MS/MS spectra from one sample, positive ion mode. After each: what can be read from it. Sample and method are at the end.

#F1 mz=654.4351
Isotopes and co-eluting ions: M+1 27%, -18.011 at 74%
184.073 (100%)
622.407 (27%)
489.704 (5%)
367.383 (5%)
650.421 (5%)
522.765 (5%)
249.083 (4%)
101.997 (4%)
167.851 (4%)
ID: Tentative formulas, best first: C32H65NO10P+, score 0.31. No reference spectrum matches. Retention 5.0 min. Collision energy 23.

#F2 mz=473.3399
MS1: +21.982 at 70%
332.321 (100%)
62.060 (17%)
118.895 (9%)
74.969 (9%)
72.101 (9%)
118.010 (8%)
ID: Losses from the precursor: C2H8NO4P to 332.321. No confident formula. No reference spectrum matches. Retention 4.9 min. Collision energy 23.

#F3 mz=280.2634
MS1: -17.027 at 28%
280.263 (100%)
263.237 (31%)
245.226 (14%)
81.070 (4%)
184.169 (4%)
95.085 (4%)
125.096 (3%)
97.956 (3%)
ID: Tentatively the lipid FA 18:2 amide (C18H33NO, [M+H]+). Retention 4.9 min. Collision energy 23.
Peak assignments: m/z 81.070 C6H9+; m/z 95.085 C7H11+; m/z 125.096 C8H13O+; m/z 184.169 C11H22NO+; m/z 245.226 C18H29+; m/z 263.237 C18H31O+; m/z 280.263 C18H34NO+ (precursor)

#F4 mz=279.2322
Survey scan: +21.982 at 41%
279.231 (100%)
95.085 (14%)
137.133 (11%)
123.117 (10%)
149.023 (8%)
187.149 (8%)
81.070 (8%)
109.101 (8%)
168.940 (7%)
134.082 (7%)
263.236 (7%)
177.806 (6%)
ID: Ion formula C18H31O2+; adduct and structure open. Retention 4.9 min. Collision energy 23.
Peak assignments: m/z 81.070 C6H9+; m/z 95.085 C7H11+; m/z 109.101 C8H13+; m/z 123.117 C9H15+; m/z 137.133 C10H17+; m/z 279.231 C18H31O2+ (precursor)

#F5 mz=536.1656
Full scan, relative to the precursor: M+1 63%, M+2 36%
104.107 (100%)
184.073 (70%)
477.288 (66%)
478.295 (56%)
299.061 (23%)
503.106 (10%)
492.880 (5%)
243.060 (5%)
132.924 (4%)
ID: Likely siloxane background ion. This scan alone may not settle the call. Retention 5.0 min. Collision energy 23.

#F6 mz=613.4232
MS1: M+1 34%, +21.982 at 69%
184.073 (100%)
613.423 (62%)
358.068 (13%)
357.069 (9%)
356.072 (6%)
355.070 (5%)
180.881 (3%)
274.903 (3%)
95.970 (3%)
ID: Tentative formulas, best first: C34H62O7P+, score 0.22. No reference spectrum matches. Retention 4.8 min. Collision energy 23.

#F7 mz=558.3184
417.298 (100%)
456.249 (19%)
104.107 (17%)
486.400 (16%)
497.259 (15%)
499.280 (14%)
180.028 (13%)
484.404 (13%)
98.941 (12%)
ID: Losses from the precursor: C2H8NO4P to 417.298. No confident formula. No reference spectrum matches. The spectrum may be mixed. Retention 4.9 min. Collision energy 23.

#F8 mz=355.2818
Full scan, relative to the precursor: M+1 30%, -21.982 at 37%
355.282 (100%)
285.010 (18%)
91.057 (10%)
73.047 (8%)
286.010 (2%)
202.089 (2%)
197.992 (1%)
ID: Likely siloxane background ion. Retention 4.9 min. Collision energy 23.

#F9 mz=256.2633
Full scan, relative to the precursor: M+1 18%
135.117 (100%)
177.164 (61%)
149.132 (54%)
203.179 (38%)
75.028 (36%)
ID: Tentative composition C16H34NO+. Much of the strong signal is not assigned to this ion. Retention 5.1 min. Collision energy 23.

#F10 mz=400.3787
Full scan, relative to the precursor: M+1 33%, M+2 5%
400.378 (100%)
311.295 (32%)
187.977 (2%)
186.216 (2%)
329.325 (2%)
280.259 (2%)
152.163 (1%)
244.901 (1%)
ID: Tentative composition C24H50NO3+. Retention 4.8 min. Collision energy 23.
Chance of each structure for C24H50NO3 [M]+: 2-hydroxyethyl-dimethyl-(2-octadecanoyloxyethyl)azanium, CCCCCCCCCCCCCCCCCC(=O)OCC[N+](C)(C)CCO: 0.12; none of these: 0.88
Peak assignments: m/z 311.295 C20H39O2+; m/z 400.378 C24H50NO3+ (precursor)

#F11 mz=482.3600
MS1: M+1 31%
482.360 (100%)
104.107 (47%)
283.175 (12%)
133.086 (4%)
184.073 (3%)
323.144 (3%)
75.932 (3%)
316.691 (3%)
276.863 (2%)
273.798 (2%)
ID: Tentative composition C24H53NO6P+. Likely class: Glycerophospholipids. This scan alone may not settle the call. Retention 4.9 min. Collision energy 23.
Peak assignments: m/z 104.107 C5H14NO+; m/z 184.073 C5H15NO4P+; m/z 482.360 C24H53NO6P+ (precursor)

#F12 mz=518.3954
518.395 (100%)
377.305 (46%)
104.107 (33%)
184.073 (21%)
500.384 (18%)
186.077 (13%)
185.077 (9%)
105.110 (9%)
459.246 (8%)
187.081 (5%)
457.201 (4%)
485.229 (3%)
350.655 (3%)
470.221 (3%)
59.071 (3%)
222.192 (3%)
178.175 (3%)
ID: Losses from the precursor: H2O to 500.384. No confident formula. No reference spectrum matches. The spectrum may be mixed. Retention 4.9 min. Collision energy 23.

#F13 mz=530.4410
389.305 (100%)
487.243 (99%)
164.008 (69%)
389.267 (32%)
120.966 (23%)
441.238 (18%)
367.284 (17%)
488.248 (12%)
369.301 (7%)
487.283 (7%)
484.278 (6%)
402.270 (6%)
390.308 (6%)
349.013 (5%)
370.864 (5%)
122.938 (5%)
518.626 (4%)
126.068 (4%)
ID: Tentative composition C30H60NO6+. This scan alone may not settle the call. Much of the strong signal is not assigned to this ion. The spectrum may be mixed. Retention 4.8 min. Collision energy 23.

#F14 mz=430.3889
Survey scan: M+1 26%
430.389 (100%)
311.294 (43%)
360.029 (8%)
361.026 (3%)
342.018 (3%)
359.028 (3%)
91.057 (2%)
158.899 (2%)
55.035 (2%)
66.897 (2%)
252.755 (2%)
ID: Tentative composition C25H52NO4+. Retention 4.8 min. Collision energy 23.
Peak assignments: m/z 311.294 C20H39O2+; m/z 430.389 C25H52NO4+ (precursor)

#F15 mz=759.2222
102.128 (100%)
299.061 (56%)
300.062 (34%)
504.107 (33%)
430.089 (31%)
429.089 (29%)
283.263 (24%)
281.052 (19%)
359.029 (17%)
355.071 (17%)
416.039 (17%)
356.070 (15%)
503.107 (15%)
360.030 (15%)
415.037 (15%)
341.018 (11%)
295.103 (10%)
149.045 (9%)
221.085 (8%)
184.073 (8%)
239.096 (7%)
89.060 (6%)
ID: No confident formula. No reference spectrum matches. The spectrum may be mixed. Retention 5.1 min. Collision energy 23.

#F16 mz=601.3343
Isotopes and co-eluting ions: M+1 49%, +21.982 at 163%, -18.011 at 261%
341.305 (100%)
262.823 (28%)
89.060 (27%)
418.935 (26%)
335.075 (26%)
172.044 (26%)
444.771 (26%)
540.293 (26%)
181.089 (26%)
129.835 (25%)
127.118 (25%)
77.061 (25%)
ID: Probably LPI 18:0, C27H53O12P, as [M+H]+. Retention 4.7 min. Collision energy 23.

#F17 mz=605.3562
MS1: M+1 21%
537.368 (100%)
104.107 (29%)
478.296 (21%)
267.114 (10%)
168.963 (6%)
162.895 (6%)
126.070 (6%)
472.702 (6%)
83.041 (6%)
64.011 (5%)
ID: Tentative formulas, best first: C34H50N2NaO6+, score 0.22. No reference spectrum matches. Retention 4.9 min. Collision energy 23.

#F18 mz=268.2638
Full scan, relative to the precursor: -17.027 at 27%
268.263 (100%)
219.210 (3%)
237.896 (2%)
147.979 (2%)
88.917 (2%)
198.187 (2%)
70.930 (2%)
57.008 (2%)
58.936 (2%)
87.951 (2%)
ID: Ion formula C17H34NO+; adduct and structure open. This scan alone may not settle the call. Retention 5.0 min. Collision energy 23.

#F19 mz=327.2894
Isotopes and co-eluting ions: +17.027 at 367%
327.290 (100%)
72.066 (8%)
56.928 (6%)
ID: Tentative composition C20H39O3+. May be an in-source fragment. Retention 5.0 min. Collision energy 23.

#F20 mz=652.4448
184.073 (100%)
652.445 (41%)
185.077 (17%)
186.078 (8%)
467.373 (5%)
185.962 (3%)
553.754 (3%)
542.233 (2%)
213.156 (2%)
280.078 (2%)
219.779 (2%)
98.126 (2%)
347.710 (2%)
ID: Probably PS O-27:1, C33H64NO9P, as [M+H]+. What was isolated is the M+2 isotope of that ion. Retention 4.9 min. Collision energy 23.

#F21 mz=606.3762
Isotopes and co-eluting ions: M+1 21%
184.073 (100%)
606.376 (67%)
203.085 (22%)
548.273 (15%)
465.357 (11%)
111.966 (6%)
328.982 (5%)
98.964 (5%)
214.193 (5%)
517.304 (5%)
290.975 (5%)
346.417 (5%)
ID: Tentative composition C30H57NO9P+. Likely class: Glycerophospholipids. Retention 4.7 min. Collision energy 23.
Peak assignments: m/z 184.073 C5H15NO4P+; m/z 203.085 C16H11+; m/z 465.357 C28H49O5+; m/z 606.376 C30H57NO9P+ (precursor)

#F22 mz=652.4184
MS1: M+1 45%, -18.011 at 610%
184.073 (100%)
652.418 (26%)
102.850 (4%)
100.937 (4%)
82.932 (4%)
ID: Probably PC 24:1;O2, C32H63NO10P, as [M]+. Retention 4.8 min. Collision energy 23.
Peak assignments: m/z 184.073 C5H15NO4P+; m/z 652.418 C32H63NO10P+ (precursor)

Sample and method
Organism: Homo sapiens
MS platform: Thermo Orbitrap Exploris 240
Study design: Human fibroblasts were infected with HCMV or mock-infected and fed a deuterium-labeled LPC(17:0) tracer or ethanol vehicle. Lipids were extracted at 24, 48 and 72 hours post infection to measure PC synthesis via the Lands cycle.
Strain: HFF-hTERT fibroblasts
Time: 24 hours post infection
Material: cultured fibroblast cells
Treatment: mock infection
This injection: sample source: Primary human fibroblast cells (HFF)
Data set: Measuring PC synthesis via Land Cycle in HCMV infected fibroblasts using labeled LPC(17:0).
